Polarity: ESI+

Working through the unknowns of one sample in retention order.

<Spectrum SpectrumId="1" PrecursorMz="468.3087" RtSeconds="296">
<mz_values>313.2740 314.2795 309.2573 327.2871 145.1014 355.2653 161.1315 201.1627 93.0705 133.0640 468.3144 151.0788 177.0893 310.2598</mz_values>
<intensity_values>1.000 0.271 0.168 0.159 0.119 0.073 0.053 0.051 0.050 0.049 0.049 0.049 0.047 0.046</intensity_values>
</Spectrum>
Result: The ion is C22H47NO7P+. Likely class: Glycerophospholipids. This scan alone may not settle the call.
Assigned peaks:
m/z 93.0705 C7H9+
m/z 133.0640 C9H9O+
m/z 145.1014 C11H13+
m/z 313.2740 C19H37O3+
m/z 468.3144 C22H47NO7P+ (precursor)

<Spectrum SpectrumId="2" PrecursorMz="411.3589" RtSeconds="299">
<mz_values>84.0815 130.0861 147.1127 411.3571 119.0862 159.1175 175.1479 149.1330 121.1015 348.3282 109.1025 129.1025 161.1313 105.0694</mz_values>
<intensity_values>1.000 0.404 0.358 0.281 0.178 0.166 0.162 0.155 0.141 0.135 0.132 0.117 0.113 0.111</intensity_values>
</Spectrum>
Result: Likely the lipid FA 18:1 amide of lysine (C24H46N2O3, [M+H]+).
Assigned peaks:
m/z 84.0815 C5H10N+
m/z 105.0694 C8H9+
m/z 119.0862 C9H11+
m/z 121.1015 C9H13+
m/z 129.1025 C6H13N2O+
m/z 130.0861 C6H12NO2+
m/z 147.1127 C6H15N2O2+
m/z 149.1330 C11H17+
m/z 159.1175 C12H15+
m/z 175.1479 C13H19+
m/z 411.3571 C24H47N2O3+ (precursor)

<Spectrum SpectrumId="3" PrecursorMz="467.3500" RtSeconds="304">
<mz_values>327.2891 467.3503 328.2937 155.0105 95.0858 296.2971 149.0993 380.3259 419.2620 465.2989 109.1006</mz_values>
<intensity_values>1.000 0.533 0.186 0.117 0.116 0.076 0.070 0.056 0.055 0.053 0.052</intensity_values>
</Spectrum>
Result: Tentative composition C29H48NaO3+. This scan alone may not settle the call.
Assigned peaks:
m/z 95.0858 C7H11+
m/z 109.1006 C8H13+
m/z 327.2891 C20H39O3+
m/z 467.3503 C29H48NaO3+ (precursor)

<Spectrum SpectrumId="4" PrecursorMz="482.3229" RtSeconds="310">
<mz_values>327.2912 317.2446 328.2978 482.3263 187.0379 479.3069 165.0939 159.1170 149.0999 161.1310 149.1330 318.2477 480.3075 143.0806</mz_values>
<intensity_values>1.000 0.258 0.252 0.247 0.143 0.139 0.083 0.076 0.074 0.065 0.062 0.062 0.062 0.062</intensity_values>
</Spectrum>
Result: Low-mass fragments fit 159.1170 C12H15+, 149.1330 C11H17+.

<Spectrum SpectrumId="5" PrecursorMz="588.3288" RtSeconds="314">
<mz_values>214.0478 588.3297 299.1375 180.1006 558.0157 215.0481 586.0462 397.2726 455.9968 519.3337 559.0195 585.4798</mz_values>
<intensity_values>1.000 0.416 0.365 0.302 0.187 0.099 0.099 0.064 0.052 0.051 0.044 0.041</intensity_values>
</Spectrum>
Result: C34H47NNaO6+; most likely C34H47NO6 as [M+Na]+. No structure assigned. Another ion of the same compound would help confirm this.
Assigned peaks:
m/z 180.1006 C8H15NNaO2+
m/z 214.0478 C10H9NNaO3+
m/z 299.1375 C14H21NO6+•
m/z 397.2726 C24H38NaO3+
m/z 588.3297 C34H47NNaO6+ (precursor)

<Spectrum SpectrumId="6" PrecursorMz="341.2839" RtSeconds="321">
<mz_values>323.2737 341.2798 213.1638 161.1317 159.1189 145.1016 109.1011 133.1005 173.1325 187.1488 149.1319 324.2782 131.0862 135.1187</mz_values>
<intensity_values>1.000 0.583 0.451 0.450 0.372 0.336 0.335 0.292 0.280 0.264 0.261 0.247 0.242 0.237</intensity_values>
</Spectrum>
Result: Neutral losses: H2O to 323.2737. Low-mass fragments fit 173.1325 C13H17+, 145.1016 C11H13+, 131.0862 C10H11+, 109.1011 C8H13+.

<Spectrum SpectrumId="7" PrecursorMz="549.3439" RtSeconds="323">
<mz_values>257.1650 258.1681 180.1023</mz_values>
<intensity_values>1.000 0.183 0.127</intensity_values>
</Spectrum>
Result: Ranked ion formulas (unconfirmed): C32H45N4O4+ 0.22.

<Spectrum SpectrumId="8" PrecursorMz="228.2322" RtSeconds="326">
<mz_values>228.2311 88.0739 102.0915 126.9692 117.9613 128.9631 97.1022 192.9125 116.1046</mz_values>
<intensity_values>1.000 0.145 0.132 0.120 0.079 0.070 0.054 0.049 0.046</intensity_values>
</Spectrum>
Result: C14H30NO+; most likely C14H29NO as [M+H]+. No structure assigned.

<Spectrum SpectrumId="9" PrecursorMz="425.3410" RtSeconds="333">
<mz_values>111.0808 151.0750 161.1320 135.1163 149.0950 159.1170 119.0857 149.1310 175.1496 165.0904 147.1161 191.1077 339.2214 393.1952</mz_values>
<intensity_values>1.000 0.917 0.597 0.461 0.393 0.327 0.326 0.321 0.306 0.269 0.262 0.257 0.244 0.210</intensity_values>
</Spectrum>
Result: The ion is C29H45O2+. This scan alone may not settle the call.
Assigned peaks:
m/z 111.0808 C7H11O+
m/z 119.0857 C9H11+
m/z 135.1163 C10H15+
m/z 147.1161 C11H15+
m/z 151.0750 C9H11O2+
m/z 159.1170 C12H15+
m/z 161.1320 C12H17+
m/z 165.0904 C10H13O2+
m/z 191.1077 C12H15O2+

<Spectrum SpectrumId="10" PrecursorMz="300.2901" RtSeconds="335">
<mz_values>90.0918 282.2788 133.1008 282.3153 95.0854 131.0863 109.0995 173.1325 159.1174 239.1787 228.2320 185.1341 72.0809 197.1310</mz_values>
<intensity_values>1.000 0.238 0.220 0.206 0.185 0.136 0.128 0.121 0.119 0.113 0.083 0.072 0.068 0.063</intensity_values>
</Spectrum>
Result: C18H38NO2+; most likely C18H37NO2 as [M+H]+. No structure assigned.
Assigned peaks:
m/z 72.0809 C4H10N+
m/z 90.0918 C4H12NO+
m/z 95.0854 C7H11+
m/z 133.1008 C10H13+
m/z 228.2320 C14H30NO+
m/z 282.2788 C18H36NO+

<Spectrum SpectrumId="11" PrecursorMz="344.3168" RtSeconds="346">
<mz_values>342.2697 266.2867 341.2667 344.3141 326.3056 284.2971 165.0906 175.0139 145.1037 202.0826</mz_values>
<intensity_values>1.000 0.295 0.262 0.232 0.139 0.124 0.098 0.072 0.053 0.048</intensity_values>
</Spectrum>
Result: Tentative composition C20H42NO3+.

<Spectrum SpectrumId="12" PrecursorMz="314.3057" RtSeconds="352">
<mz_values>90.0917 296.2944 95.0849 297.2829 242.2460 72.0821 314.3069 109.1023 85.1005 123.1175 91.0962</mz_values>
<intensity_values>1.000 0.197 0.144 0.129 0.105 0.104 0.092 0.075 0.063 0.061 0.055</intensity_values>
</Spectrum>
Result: Tentatively Heptadecanoyl Ethanolamide, CCCCCCCCCCCCCCCCC(=O)NCCO or a related isomer (C19H39NO2, [M+H]+). This spectrum alone may not be enough to confirm it.
Assigned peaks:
m/z 85.1005 C6H13+
m/z 90.0917 C4H12NO+
m/z 95.0849 C7H11+
m/z 109.1023 C8H13+
m/z 123.1175 C9H15+
m/z 296.2944 C19H38NO+
m/z 314.3069 C19H40NO2+ (precursor)
Chance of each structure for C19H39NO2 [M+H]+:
Heptadecanoyl Ethanolamide, CCCCCCCCCCCCCCCCC(=O)NCCO: 0.16
N-(3-hydroxypropyl)hexadecanamide, CCCCCCCCCCCCCCCC(=O)NCCCO: 0.09
none of these: 0.75

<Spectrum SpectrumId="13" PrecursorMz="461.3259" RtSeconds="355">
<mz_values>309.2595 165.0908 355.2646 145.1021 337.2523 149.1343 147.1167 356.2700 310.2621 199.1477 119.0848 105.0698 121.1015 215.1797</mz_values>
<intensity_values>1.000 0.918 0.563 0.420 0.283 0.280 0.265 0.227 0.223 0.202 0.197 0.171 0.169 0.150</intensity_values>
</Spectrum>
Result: C28H45O5+; most likely C28H44O5 as [M+H]+. No structure assigned.

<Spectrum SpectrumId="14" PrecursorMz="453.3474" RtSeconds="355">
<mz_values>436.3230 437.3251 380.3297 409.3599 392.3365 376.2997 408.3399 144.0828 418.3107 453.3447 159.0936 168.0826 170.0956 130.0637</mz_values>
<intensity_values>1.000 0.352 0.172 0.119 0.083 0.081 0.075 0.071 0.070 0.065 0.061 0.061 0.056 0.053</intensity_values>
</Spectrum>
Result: Tentative composition C29H45N2O2+.

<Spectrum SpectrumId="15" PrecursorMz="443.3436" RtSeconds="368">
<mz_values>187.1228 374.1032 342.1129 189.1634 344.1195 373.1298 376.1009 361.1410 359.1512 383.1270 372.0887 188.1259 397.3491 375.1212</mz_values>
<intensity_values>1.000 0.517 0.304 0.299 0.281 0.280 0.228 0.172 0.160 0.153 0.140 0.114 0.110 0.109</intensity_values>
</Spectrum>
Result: Unknown.

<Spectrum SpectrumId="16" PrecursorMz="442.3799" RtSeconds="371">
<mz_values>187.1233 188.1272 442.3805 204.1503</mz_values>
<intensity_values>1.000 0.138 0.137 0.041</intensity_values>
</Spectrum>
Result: Ranked ion formulas (unconfirmed): C28H48N3O+ 0.53. If right, neutral C28H47N3O, [M+H]+. Under C28H48N3O+: assigned ions: 204.1503 C12H18N3+, 187.1233 C12H15N2+.

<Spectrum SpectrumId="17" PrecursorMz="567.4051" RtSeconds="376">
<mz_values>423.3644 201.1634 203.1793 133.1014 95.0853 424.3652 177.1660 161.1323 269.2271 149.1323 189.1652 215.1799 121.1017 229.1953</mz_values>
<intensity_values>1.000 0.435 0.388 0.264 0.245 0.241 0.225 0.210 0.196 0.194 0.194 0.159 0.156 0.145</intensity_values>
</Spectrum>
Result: Tentative composition C36H55O5+.
Assigned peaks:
m/z 95.0853 C7H11+
m/z 121.1017 C9H13+
m/z 133.1014 C10H13+
m/z 149.1323 C11H17+
m/z 161.1323 C12H17+
m/z 201.1634 C15H21+
m/z 203.1793 C15H23+
m/z 215.1799 C16H23+
m/z 229.1953 C17H25+
m/z 269.2271 C20H29+
Chance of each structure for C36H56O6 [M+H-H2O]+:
CC1=C(O)C(=O)CC(OC2CC(C)(C)CC3C4=CCC5C6(C)CCC(O)C(C)(CO)C6CCC5(C)C4(C)CCC23C)O1: 0.14
none of these: 0.86

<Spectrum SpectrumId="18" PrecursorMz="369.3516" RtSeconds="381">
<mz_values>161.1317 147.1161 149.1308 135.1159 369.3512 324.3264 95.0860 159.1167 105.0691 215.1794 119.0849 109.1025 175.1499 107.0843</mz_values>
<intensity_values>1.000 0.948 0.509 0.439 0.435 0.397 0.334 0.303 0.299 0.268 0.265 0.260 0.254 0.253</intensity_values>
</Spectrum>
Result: Tentative composition C27H45+. This scan alone may not settle the call.
Assigned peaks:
m/z 95.0860 C7H11+
m/z 105.0691 C8H9+
m/z 119.0849 C9H11+
m/z 147.1161 C11H15+
m/z 159.1167 C12H15+
m/z 161.1317 C12H17+
m/z 215.1794 C16H23+
m/z 369.3512 C27H45+ (precursor)

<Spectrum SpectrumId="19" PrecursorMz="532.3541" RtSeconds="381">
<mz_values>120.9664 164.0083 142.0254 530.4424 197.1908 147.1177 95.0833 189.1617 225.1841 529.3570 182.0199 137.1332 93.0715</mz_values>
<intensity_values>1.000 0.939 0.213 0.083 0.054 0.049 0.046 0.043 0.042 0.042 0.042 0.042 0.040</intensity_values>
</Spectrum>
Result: Tentative composition C29H52NNaO4P+.

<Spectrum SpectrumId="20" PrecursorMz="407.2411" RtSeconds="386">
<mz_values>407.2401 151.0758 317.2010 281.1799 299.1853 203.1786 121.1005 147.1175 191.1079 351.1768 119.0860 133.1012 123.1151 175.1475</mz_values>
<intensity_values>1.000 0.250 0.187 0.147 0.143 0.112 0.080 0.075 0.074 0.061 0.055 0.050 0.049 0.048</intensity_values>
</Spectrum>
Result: Low-mass fragments fit 151.0758 C9H11O2+, 147.1175 C11H15+, 133.1012 C10H13+, 119.0860 C9H11+.

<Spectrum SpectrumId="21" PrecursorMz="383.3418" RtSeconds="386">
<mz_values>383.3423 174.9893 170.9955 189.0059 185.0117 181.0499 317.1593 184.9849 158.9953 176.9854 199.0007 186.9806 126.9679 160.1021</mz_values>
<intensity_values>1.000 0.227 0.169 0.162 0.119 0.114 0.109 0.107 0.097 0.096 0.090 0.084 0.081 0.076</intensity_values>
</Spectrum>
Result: Unassigned.

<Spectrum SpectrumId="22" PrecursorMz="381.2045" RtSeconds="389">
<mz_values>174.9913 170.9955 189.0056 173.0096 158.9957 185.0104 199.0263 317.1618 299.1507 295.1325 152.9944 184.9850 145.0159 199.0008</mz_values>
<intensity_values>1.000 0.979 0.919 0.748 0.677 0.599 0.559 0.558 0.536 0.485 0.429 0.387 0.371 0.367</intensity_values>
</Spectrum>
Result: Likely metal adduct ion.

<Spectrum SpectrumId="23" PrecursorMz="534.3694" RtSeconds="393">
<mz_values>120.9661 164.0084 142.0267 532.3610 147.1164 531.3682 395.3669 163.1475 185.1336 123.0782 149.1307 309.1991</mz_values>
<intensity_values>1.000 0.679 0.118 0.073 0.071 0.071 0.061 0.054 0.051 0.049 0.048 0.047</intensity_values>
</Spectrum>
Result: C29H54NNaO4P+; most likely C29H54NO4P as [M+Na]+. No structure assigned.

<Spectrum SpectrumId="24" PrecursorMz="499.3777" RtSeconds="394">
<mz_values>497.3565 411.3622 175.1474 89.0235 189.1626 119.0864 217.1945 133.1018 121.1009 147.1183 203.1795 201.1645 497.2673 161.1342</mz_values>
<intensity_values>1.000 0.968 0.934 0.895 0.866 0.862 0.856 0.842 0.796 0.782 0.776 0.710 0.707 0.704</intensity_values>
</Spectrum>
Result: Tentative composition C32H51O4+.
Assigned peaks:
m/z 89.0235 C3H5O3+
m/z 119.0864 C9H11+
m/z 121.1009 C9H13+
m/z 133.1018 C10H13+
m/z 175.1474 C13H19+
m/z 201.1645 C15H21+
m/z 203.1795 C15H23+
m/z 217.1945 C16H25+
m/z 411.3622 C29H47O+

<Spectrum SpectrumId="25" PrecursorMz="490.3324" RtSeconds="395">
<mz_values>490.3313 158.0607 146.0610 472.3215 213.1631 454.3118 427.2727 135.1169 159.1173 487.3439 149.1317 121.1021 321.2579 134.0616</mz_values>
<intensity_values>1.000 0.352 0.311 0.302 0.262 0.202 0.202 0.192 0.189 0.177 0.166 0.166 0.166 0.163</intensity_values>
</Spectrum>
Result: Neutral losses: H2O to 472.3215, 2 H2O to 454.3118. Low-mass fragments fit 159.1173 C12H15+, 135.1169 C10H15+.

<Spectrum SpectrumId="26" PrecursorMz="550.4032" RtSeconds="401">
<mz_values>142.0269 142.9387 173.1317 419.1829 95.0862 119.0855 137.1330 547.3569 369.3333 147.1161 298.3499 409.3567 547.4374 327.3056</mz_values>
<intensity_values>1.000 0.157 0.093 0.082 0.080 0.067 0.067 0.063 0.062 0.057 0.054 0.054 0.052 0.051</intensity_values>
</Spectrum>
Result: Tentative composition C32H57NO4P+.
Assigned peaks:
m/z 95.0862 C7H11+
m/z 119.0855 C9H11+
m/z 137.1330 C10H17+
m/z 142.0269 C2H9NO4P+
m/z 147.1161 C11H15+
m/z 327.3056 C24H39+

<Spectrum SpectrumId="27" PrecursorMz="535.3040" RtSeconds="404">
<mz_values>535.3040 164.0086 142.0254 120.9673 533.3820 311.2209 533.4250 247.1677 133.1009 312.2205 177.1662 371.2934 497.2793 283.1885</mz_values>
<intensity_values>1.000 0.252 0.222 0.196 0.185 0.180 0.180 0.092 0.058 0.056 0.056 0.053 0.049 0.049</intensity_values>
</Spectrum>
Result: Low-mass fragments fit 133.1009 C10H13+.

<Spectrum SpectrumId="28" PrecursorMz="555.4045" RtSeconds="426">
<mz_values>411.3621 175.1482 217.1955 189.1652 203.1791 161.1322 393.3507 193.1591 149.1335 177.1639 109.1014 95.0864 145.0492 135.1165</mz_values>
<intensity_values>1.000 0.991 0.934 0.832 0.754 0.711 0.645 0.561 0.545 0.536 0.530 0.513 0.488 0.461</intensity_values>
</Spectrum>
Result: Tentative composition C35H55O5+.
Assigned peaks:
m/z 95.0864 C7H11+
m/z 109.1014 C8H13+
m/z 135.1165 C10H15+
m/z 145.0492 C6H9O4+
m/z 149.1335 C11H17+
m/z 161.1322 C12H17+
m/z 175.1482 C13H19+
m/z 177.1639 C13H21+
m/z 193.1591 C13H21O+
m/z 203.1791 C15H23+
m/z 217.1955 C16H25+
m/z 393.3507 C29H45+
m/z 411.3621 C29H47O+

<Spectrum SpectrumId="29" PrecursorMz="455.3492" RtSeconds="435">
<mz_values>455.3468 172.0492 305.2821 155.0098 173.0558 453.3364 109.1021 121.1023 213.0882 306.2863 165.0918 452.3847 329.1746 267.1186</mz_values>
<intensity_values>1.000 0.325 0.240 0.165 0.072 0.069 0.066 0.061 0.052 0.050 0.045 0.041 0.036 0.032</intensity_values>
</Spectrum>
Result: Low-mass fragments fit 173.0558 C6H9N2O4+.
